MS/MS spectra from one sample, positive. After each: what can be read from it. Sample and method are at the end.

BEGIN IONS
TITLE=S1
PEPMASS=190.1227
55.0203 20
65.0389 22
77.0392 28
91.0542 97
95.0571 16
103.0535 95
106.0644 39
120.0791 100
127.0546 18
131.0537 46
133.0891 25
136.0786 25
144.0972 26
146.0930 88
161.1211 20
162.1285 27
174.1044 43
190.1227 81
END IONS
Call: Tentative composition C12H16NO+. Estimated probability 0.70. Elutes at 474 s.
Peaks: 65.0389 = C5H5+; 77.0392 = C6H5+; 91.0542 = C7H7+; 103.0535 = C8H7+; 106.0644 = C7H8N+; 127.0546 = C10H7+; 133.0891 = C9H11N+•; 161.1211 = C11H15N+•; 162.1285 = C11H16N+; 174.1044 = C12H14O+•; 190.1227 = C12H16NO+ (precursor)

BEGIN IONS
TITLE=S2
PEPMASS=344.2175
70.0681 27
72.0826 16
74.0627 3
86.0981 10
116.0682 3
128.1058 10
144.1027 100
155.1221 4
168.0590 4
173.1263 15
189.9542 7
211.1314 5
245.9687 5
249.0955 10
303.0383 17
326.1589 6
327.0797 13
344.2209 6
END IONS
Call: Tentative composition C16H30N3O5+. Estimated probability 0.50. Elutes at 474 s.
Chance of each structure for C16H29N3O5 [M+H]+: CCOC(=O)C1CCCN1C(=O)C(CC(C)C)NC(=O)C(N)CO (in silico) 9%; CCOC(=O)CC(C)C(NC(=O)C(CC(C)C)NC(C)=O)C(N)=O 3%; none of these 88%
Peaks: 144.1027 = C7H14NO2+; 344.2209 = C16H30N3O5+ (precursor)

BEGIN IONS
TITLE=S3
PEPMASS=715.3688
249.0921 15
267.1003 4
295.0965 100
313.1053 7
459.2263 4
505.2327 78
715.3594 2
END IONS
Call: Candidate ion formulas, none certain: C34H60NaO12S+, score 0.11. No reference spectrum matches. Elutes at 474 s.

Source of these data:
Source given for the study: vinegar
Mass spectrometer: Agilent 5977B,  TripleTOF5600
Material: commercial vinegar
Study: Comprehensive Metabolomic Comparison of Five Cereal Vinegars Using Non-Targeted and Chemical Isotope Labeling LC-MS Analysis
Keywords: GC-MS, LC-MS
MassIVE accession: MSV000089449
